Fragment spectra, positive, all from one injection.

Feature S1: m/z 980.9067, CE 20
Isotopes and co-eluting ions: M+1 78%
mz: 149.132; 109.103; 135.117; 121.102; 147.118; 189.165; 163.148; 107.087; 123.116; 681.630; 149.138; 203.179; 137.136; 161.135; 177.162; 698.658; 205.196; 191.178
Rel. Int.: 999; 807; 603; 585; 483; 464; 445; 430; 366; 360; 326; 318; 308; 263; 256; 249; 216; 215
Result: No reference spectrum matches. No confident formula. Fragments with one fitting formula: 163.148 C12H19+, 147.118 C11H15+. tR 11.0 min.

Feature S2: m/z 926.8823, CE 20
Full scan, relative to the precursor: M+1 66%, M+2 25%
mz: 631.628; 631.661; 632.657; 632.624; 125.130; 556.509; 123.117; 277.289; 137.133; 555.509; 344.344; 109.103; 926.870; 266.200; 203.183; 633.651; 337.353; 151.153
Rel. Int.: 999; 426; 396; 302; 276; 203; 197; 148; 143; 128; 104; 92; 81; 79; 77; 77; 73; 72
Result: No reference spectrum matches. No confident formula. Fragments with one fitting formula: 137.133 C10H17+. tR 11.0 min.

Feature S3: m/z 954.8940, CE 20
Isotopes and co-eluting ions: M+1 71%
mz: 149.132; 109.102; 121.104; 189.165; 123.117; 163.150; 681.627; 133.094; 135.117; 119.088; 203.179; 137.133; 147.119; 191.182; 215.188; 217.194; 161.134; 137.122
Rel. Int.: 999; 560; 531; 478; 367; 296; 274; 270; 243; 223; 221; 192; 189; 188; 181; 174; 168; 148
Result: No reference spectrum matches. No confident formula. Fragments with one fitting formula: 137.133 C10H17+, 109.102 C8H13+. tR 11.0 min.

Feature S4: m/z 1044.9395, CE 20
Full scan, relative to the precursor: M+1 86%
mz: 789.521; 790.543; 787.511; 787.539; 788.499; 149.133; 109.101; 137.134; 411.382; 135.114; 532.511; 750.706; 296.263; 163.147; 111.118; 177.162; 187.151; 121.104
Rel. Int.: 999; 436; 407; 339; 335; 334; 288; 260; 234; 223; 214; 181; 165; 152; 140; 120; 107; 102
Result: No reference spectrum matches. No confident formula. Fragments with one fitting formula: 109.101 C8H13+. tR 11.0 min.

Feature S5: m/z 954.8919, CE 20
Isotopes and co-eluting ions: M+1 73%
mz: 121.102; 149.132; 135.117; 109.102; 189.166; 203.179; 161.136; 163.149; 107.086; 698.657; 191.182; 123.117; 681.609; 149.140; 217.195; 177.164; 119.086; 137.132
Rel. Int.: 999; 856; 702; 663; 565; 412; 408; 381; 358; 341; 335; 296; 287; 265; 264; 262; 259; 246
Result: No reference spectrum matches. No confident formula. Fragments with one fitting formula: 137.132 C10H17+, 119.086 C9H11+, 109.102 C8H13+, 107.086 C8H11+. tR 11.0 min.

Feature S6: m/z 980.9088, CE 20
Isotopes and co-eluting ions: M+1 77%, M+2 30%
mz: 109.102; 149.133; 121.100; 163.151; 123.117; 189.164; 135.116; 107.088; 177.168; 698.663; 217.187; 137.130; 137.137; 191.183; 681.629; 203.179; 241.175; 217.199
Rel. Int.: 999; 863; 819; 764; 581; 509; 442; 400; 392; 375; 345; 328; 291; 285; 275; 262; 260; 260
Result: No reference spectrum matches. No confident formula. Fragments with one fitting formula: 109.102 C8H13+. tR 11.0 min.

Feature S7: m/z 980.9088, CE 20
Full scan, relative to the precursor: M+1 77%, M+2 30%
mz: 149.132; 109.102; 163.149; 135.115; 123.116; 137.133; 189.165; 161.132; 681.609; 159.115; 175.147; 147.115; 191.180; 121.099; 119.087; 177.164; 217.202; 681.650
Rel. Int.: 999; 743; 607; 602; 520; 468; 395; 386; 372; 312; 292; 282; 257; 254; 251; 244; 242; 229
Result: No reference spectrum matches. No confident formula. Fragments with one fitting formula: 163.149 C12H19+, 137.133 C10H17+, 109.102 C8H13+. tR 11.0 min.

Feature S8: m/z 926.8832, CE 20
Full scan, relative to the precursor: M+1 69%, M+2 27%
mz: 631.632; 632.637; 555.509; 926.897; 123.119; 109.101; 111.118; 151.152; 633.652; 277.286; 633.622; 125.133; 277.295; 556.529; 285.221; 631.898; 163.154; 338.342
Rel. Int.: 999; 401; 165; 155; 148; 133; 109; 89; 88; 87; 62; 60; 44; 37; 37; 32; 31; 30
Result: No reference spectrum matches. No confident formula. Fragments with one fitting formula: 125.133 C9H17+, 109.101 C8H13+. tR 11.0 min.

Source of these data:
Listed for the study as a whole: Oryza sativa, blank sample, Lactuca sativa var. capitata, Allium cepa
Mass spectrometer: Waters Xevo G2 Q-Tof
Run details: tissue: leaf; organism: Laurus nobilis
Dataset: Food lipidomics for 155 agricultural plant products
